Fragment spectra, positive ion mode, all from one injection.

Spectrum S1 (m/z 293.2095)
67.055=29 <C5H7+>; 69.070=26 <C5H9+>; 71.086=17 <C5H11+>; 79.054=17 <C6H7+>; 81.070=42 <C6H9+>; 91.054=20 <C7H7+>; 93.070=34 <C7H9+>; 95.049=21 <C6H7O+ loss of C12H22O2>; 95.085=36 <C7H11+ loss of C11H18O3>; 99.081=19 <C6H11O+ loss of C12H18O2>; 105.070=28 <C8H9+ loss of C10H20O3>; 107.086=29 <C8H11+ loss of C10H18O3>; 109.065=16 <C7H9O+ loss of C11H20O2>; 109.101=24 <C8H13+ loss of C10H16O3>; 119.086=24 <C9H11+ loss of C9H18O3>; 121.101=23; 123.080=51 <C8H11O+ loss of C10H18O2>; 133.101=29; 135.117=22 <C10H15+ loss of C8H14O3>; 137.096=19 <C9H13O+ loss of C9H16O2>; 151.076=26 <C9H11O2+ loss of C9H18O>; 151.112=26 <C10H15O+ loss of C8H14O2>; 168.102=25; 177.127=17 <C12H17O+ loss of C6H12O2>; 179.070=100 <C10H11O3+ loss of C8H18>; 229.158=23 <C16H21O+ loss of C2H8O2>; 275.200=51 <C18H27O2+ loss of H2O>; 293.211=56 <C18H29O3+ precursor>
What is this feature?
Best ion formula, uncertain: C18H29O3+. Observed at 181 s.

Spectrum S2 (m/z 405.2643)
81.070=32 <C6H9+>; 93.070=23 <C7H9+>; 95.086=35 <C7H11+>; 105.070=25 <C8H9+>; 107.085=34 <C8H11+>; 109.101=18 <C8H13+>; 119.085=27 <C9H11+>; 121.101=33; 123.080=21 <C8H11O+>; 126.091=20; 131.085=19 <C10H11+>; 133.101=29; 145.101=33 <C11H13+>; 147.117=29 <C11H15+>; 157.101=21 <C12H13+>; 159.117=29 <C12H15+>; 161.133=17 <C12H17+>; 199.148=18 <C15H19+>; 209.133=17 <C16H17+ loss of C8H20O5>; 211.150=18 <C16H19+ loss of C8H18O5>; 227.143=18 <C16H19O+ loss of C8H18O4>; 253.195=18 <C19H25+ loss of C5H12O5>; 333.221=23 <C24H29O+ loss of H8O4>; 351.233=59 <C24H31O2+ loss of 3 H2O>; 369.242=100 <C24H33O3+ loss of 2 H2O>; 370.246=19; 387.253=66 <C24H35O4+ loss of H2O>; 388.255=21
Identity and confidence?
C24H37O5+; most likely C24H36O5 as [M+H]+. No structure assigned. Observed at 182 s.
Structure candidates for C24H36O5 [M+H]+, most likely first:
6,7-diketolithocholic acid, CC(CCC(=O)O)C1CCC2C3C(=O)C(=O)C4CC(O)CCC4(C)C3CCC12C, p=5%
3alpha,12alpha-Dihydroxy-6-oxo-5beta-chol-7-en-24-oic Acid, CC(CCC(=O)O)C1CCC2C3=CC(=O)C4CC(O)CCC4(C)C3CC(O)C21C, p=4%
2beta,3beta-Dihydroxy-6-oxo-5alpha-chol-7-en-24-oic acid, CC(CCC(=O)O)C1CCC2C3=CC(=O)C4CC(O)C(O)CC4(C)C3CCC21C, p=3%
not listed, p=88%

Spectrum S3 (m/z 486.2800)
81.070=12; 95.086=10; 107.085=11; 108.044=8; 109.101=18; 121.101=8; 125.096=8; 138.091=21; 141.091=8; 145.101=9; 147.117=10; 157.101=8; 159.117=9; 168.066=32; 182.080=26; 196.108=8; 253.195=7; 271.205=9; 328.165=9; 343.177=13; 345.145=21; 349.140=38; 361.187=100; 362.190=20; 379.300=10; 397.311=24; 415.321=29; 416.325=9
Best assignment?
Small ions: 159.117 C12H15+, 157.101 C12H13+, 147.117 C11H15+, 145.101 C11H13+, 109.101 C8H13+, 107.085 C8H11+, 95.086 C7H11+, 81.070 C6H9+. Observed at 182 s.

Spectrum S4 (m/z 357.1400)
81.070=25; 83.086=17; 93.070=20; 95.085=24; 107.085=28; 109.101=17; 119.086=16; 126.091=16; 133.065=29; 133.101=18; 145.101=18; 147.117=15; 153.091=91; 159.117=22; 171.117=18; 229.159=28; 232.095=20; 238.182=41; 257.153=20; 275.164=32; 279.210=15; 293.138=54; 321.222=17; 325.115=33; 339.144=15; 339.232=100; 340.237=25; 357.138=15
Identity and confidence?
Losses from the precursor: CH4O to 325.115. Small ions: 171.117 C13H15+, 159.117 C12H15+, 147.117 C11H15+, 145.101 C11H13+, 119.086 C9H11+, 109.101 C8H13+, 107.085 C8H11+, 95.085 C7H11+, 93.070 C7H9+, 83.086 C6H11+, 81.070 C6H9+. Observed at 183 s.

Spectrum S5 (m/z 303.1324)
81.070=4; 95.085=4; 107.086=3; 109.101=2; 119.086=2; 121.101=2; 124.076=23 <C7H10NO+ loss of C9H9NO3>; 133.101=2; 137.059=3; 138.091=4 <C8H12NO+ loss of C8H7NO3>; 148.075=3; 149.060=2; 149.079=4; 150.063=2; 161.096=2; 180.102=100 <C10H14NO2+ loss of C6H5NO2>; 181.105=11; 229.134=4 <C14H17N2O+ loss of C2H2O3>; 243.113=7 <C14H15N2O2+ loss of C2H4O2>; 257.128=28 <C15H17N2O2+ loss of CH2O2>; 257.188=3; 258.112=2; 258.135=4; 285.123=30 <C16H17N2O3+ loss of H2O>; 286.127=5; 303.133=6 <C16H19N2O4+ precursor>
Best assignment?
C16H19N2O4+; most likely C16H18N2O4 as [M+H]+. No structure assigned. Observed at 183 s.
Structure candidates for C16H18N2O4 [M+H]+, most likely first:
C=CC1=C(C)C(=CC2=C(C)C(CCC(=O)O)C(=O)N2)NC1=O, p=17%
not listed, p=83%

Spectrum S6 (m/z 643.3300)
86.097=7 <C5H12N+>; 124.076=13 <C7H10NO+>; 126.091=20 <C7H12NO+>; 138.091=7 <C8H12NO+>; 148.076=16 <C9H10NO+>; 166.087=38 <C9H12NO2+>; 167.070=8 <C9H11O3+>; 180.102=100 <C10H14NO2+>; 194.082=14 <C10H12NO3+>; 196.097=18 <C10H14NO3+>; 273.159=14; 289.154=13 <C16H21N2O3+>; 290.161=15; 301.154=16; 303.135=10; 303.169=41 <C17H23N2O3+>; 305.184=27; 319.163=11; 325.158=12 <C24H21O+>; 341.147=26; 342.150=7; 343.166=30; 344.171=7; 433.198=13 <C22H29N2O7+>; 485.248=17; 499.266=13; 500.238=11; 518.248=15
Best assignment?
Best ion formula, uncertain: C28H47N6O11+. The call may need more than this one scan. Observed at 183 s.

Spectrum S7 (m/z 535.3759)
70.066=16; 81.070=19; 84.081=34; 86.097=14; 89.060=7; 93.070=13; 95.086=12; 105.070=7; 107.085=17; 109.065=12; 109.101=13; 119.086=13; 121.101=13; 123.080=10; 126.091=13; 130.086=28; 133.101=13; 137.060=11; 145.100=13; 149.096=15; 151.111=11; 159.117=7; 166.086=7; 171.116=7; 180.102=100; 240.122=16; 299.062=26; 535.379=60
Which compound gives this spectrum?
Small ions: 171.116 C13H15+, 159.117 C12H15+, 119.086 C9H11+, 109.101 C8H13+, 107.085 C8H11+, 105.070 C8H9+, 95.086 C7H11+, 93.070 C7H9+, 89.060 C4H9O2+, 86.097 C5H12N+, 84.081 C5H10N+, 81.070 C6H9+, 70.066 C4H8N+. Observed at 183 s.

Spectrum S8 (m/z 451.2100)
81.070=11 <C6H9+>; 95.085=10 <C7H11+>; 99.080=6 <C6H11O+>; 107.086=8 <C8H11+>; 109.101=10 <C8H13+>; 119.086=6 <C9H11+>; 121.101=6; 126.091=6 <C7H12NO+>; 133.101=6; 136.076=6 <C8H10NO+>; 140.068=11; 145.101=6 <C11H13+>; 147.117=8 <C11H15+>; 159.117=6 <C12H15+>; 166.086=7 <C9H12NO2+>; 180.102=7 <C10H14NO2+>; 216.102=14 <C13H14NO2+>; 218.082=10 <C12H12NO3+>; 236.092=20 <C12H14NO4+>; 244.097=9 <C14H14NO3+>; 262.107=15 <C14H16NO4+ loss of C8H15NO4>; 266.102=9 <C13H16NO5+ loss of C9H15NO3>; 290.102=24 <C15H16NO5+ loss of C7H15NO3>; 294.096=8 <C14H16NO6+ loss of C8H15NO2>; 296.112=31 <C14H18NO6+ loss of C8H13NO2>; 308.112=100 <C15H18NO6+ loss of C7H13NO2>; 309.116=18; 397.313=8
What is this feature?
Best ion formula, uncertain: C22H31N2O8+. A better scan would help confirm this. Observed at 184 s.

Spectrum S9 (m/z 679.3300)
126.091=22 <C7H12NO+>; 148.076=17 <C9H10NO+>; 150.091=14 <C9H12NO+>; 166.086=28 <C9H12NO2+>; 168.102=24 <C9H14NO2+>; 178.086=15 <C10H12NO2+>; 180.102=52 <C10H14NO2+>; 194.081=9 <C10H12NO3+>; 196.097=13 <C10H14NO3+>; 273.160=12; 275.175=10 <C16H23N2O2+>; 291.170=11; 301.154=10; 303.169=26; 319.164=14; 321.180=23; 333.060=14; 343.162=24; 344.166=10; 359.137=100; 360.139=19; 367.209=13; 368.213=10 <C25H26N3+>; 369.225=47; 377.139=16 <C23H21O5+>; 413.171=9; 431.180=60; 432.184=17
Annotation?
Best ion formula, uncertain: C34H48N4NaO9+. Another ion of the same compound would help confirm this. Observed at 185 s.

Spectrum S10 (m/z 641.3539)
55.055=2; 83.086=5 <C6H11+>; 108.081=19 <C7H10N+>; 126.091=20 <C7H12NO+>; 136.076=4 <C8H10NO+>; 150.091=39 <C9H12NO+>; 151.095=3; 168.102=72 <C9H14NO2+>; 169.105=6; 178.086=38 <C10H12NO2+>; 179.090=3; 196.097=24 <C10H14NO3+>; 197.100=2; 233.165=3; 261.159=3; 275.175=32 <C16H23N2O2+>; 276.178=5; 285.159=2; 293.185=11 <C16H25N2O3+>; 303.170=49 <C17H23N2O3+>; 304.173=8; 321.181=100 <C17H25N2O4+>; 322.184=17; 333.062=7; 484.244=2
What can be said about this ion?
Best ion formula, uncertain: C34H49N4O8+. Another ion of the same compound would help confirm this. Observed at 185 s.

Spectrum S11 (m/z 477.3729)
72.081=19 <C4H10N+>; 81.070=5 <C6H9+>; 84.045=17 <C4H6NO+>; 88.039=6 <C3H6NO2+>; 89.107=3; 93.070=3; 95.086=5 <C7H11+>; 107.086=4; 109.101=7 <C8H13+>; 119.085=2; 121.101=4; 126.091=10 <C7H12NO+>; 130.050=100 <C5H8NO3+>; 131.053=7; 133.101=3; 135.117=2; 145.101=3; 147.117=2; 157.101=3; 159.117=3; 171.117=2; 173.132=3; 180.102=3; 206.081=4 <C11H12NO3+>; 311.203=4; 460.343=17 <C28H46NO4+ loss of NH3>; 461.346=6; 477.369=59 <C28H49N2O4+ precursor>
Which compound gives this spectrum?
C28H49N2O4+; most likely C28H48N2O4 as [M+H]+. No structure assigned. Observed at 187 s.
Structure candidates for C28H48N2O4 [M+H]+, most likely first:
CC(CCC(=O)NCCCCN)C1CCC2C3C(=O)C(O)C4CC(O)CCC4(C)C3CCC12C (in silico), p=11%
CC(CCC(=O)NCCCCN)C1CCC2C3C(=O)CC4CC(O)CCC4(C)C3CC(O)C12C (in silico), p=3%
not listed, p=86%

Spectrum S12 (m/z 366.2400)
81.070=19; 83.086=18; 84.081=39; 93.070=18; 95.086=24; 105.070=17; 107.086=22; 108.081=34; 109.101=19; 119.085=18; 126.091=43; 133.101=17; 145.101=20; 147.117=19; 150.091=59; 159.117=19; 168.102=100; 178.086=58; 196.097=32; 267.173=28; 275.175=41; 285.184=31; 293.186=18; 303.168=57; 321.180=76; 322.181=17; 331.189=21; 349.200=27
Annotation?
Small ions: 159.117 C12H15+, 147.117 C11H15+, 145.101 C11H13+, 119.085 C9H11+, 109.101 C8H13+, 108.081 C7H10N+, 107.086 C8H11+, 105.070 C8H9+, 95.086 C7H11+, 93.070 C7H9+, 84.081 C5H10N+, 83.086 C6H11+, 81.070 C6H9+. Observed at 187 s.

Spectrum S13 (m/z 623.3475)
108.081=3; 126.091=3; 140.068=4; 164.071=2; 180.102=17 <C10H14NO2+>; 255.114=2; 271.144=4 <C16H19N2O2+>; 285.159=2; 299.138=15 <C17H19N2O3+>; 300.143=3; 301.154=11 <C17H21N2O3+>; 302.157=3; 303.171=5 <C17H23N2O3+>; 317.149=3; 335.198=4; 343.165=23 <C19H23N2O4+>; 344.172=25 <C16H26NO7+>; 345.178=5; 348.207=3; 373.175=3; 394.213=8 <C23H28N3O3+>; 438.202=6 <C24H28N3O5+ loss of C10H19NO2>; 466.234=100 <C26H32N3O5+ loss of C8H15NO2>; 467.239=49; 468.247=16 <C26H34N3O5+ loss of C8H13NO2>; 469.250=3; 591.318=25 <C33H43N4O6+ loss of CH4O>; 592.321=12
Annotation?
Best ion formula, uncertain: C34H47N4O7+. Observed at 189 s.

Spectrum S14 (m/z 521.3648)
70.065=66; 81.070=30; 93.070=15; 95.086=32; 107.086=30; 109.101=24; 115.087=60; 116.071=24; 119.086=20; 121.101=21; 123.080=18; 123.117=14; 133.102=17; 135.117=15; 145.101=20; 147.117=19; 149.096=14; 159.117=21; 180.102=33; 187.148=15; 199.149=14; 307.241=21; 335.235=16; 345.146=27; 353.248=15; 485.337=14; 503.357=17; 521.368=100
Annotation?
Small ions: 159.117 C12H15+, 147.117 C11H15+, 145.101 C11H13+, 135.117 C10H15+, 123.117 C9H15+, 119.086 C9H11+, 116.071 C5H10NO2+, 115.087 C5H11N2O+, 109.101 C8H13+, 107.086 C8H11+, 95.086 C7H11+, 93.070 C7H9+, 81.070 C6H9+, 70.065 C4H8N+. Tentative formulas, best first: C26H53N2O6S+, score 0.09. Observed at 189 s.

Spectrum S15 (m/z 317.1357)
81.070=11 <C6H9+>; 93.070=8 <C7H9+>; 95.085=12 <C7H11+>; 105.070=8 <C8H9+>; 107.085=12 <C8H11+>; 109.101=11 <C8H13+>; 119.085=8 <C9H11+ loss of C7H11NaO5>; 121.101=14; 131.086=10 <C10H11+ loss of C6H11NaO5>; 133.101=9; 145.101=9 <C11H13+ loss of C5H9NaO5>; 147.117=12 <C11H15+ loss of C5H7NaO5>; 149.096=6 <C10H13O+ loss of C6H9NaO4>; 157.101=7 <C12H13+ loss of C4H9NaO5>; 159.117=6 <C12H15+ loss of C4H7NaO5>; 161.133=6 <C12H17+ loss of C4H5NaO5>; 171.117=7 <C13H15+ loss of C3H7NaO5>; 173.133=12 <C13H17+ loss of C3H5NaO5>; 197.133=7 <C15H17+ loss of CH5NaO5>; 213.164=9; 229.134=14; 253.195=19; 257.128=6; 271.205=16; 299.124=100 <C16H20NaO4+ loss of H2O>; 299.199=20; 300.128=19; 317.136=49 <C16H22NaO5+ precursor>
What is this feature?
C16H22NaO5+; most likely C16H22O5 as [M+Na]+. No structure assigned. Observed at 189 s.

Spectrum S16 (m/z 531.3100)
81.070=11 <C6H9+>; 93.070=12 <C7H9+>; 95.085=22 <C7H11+>; 107.086=10 <C8H11+>; 109.101=13 <C8H13+>; 119.085=10 <C9H11+>; 124.043=100 <C3H10NO2S+>; 126.022=10 <C2H8NO3S+>; 147.117=13 <C11H15+>; 157.102=11 <C12H13+>; 159.117=16 <C12H15+>; 166.086=11 <C9H12NO2+>; 180.101=15 <C10H14NO2+>; 206.084=31 <C8H16NO3S+>; 209.133=9 <C16H17+>; 211.148=12 <C16H19+>; 253.195=23 <C19H25+>; 307.241=24; 317.227=14; 325.253=16 <C23H33O+>; 335.237=54; 336.241=19; 353.248=34; 354.249=9; 460.251=13 <C26H38NO4S+ loss of H9NO3>; 476.284=14; 478.262=23 <C26H40NO5S+ loss of 2 H2O + NH3>; 479.268=10
Best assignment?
[M+NH4]+ of C26H43NO7S; a weak lead is CC(C=CC(=O)NCCS(=O)(=O)O)C1CCC2C3C(O)C(O)C4CC(O)CCC4(C)C3CCC12C or something close to it. Class: Steroids and steroid derivatives. Observed at 190 s.
Structure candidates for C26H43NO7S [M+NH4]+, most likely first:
CC(C=CC(=O)NCCS(=O)(=O)O)C1CCC2C3C(O)C(O)C4CC(O)CCC4(C)C3CCC12C, p=43%
not listed, p=57%

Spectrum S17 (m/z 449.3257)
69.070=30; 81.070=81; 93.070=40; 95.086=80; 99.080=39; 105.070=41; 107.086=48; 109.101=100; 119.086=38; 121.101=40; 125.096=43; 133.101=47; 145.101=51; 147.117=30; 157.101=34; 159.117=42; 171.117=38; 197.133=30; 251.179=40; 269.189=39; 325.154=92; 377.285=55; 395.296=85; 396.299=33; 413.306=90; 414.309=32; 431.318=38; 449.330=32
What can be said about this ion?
Losses from the precursor: 2 H2O to 413.306, 3 H2O to 395.296. Small ions: 171.117 C13H15+, 159.117 C12H15+, 157.101 C12H13+, 147.117 C11H15+, 145.101 C11H13+, 119.086 C9H11+, 109.101 C8H13+, 107.086 C8H11+, 105.070 C8H9+, 95.086 C7H11+, 93.070 C7H9+, 81.070 C6H9+, 69.070 C5H9+. Observed at 193 s.

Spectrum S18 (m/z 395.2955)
69.070=22 <C5H9+>; 81.070=42 <C6H9+>; 83.086=23 <C6H11+>; 93.070=22 <C7H9+>; 95.086=43 <C7H11+>; 105.070=24 <C8H9+>; 107.085=33 <C8H11+>; 109.101=47 <C8H13+>; 119.085=29 <C9H11+>; 121.065=18 <C8H9O+>; 121.101=24; 126.092=22; 133.101=23; 145.101=34 <C11H13+>; 157.101=31 <C12H13+>; 159.117=28 <C12H15+>; 171.117=24 <C13H15+>; 180.102=79; 183.117=20 <C14H15+>; 208.133=35; 209.133=22 <C16H17+ loss of C11H22O2>; 234.149=33; 251.179=27 <C19H23+ loss of C8H16O2>; 269.190=23 <C19H25O+ loss of C8H14O>; 272.127=24; 359.228=18; 377.284=47 <C27H37O+ loss of H2O>; 395.295=100 <C27H39O2+ precursor>
Annotation?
Ion formula C27H39O2+; adduct and structure open. Observed at 193 s.
Structure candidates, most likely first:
Calcipotriol, C=C1C(=CC=C2CCCC3(C)C2CCC3C(C)C=CC(O)C2CC2)CC(O)CC1O as [M+H-H2O]+, p=17%
CC(C=CC(O)C(C)(C)O)C1CCC2C3=CC=C4CC(O)CC(O)C4(C)C3CCC21C as [M+H-2H2O]+ (in silico), p=5%
not listed, p=78%

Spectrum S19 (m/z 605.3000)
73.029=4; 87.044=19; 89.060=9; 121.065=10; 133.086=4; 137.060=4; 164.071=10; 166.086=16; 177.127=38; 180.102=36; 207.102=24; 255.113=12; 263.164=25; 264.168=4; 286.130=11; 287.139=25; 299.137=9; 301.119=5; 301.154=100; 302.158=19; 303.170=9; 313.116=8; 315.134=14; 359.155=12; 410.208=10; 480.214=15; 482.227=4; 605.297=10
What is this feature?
Small ions: 89.060 C4H9O2+, 87.044 C4H7O2+. Observed at 193 s.

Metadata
Organism: Rattus norvegicus
Instrument: Q Exactive
Preparation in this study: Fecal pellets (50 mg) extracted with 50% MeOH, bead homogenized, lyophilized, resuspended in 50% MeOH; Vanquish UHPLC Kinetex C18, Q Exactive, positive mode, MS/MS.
Material: feces
Title: ONR RatStudy
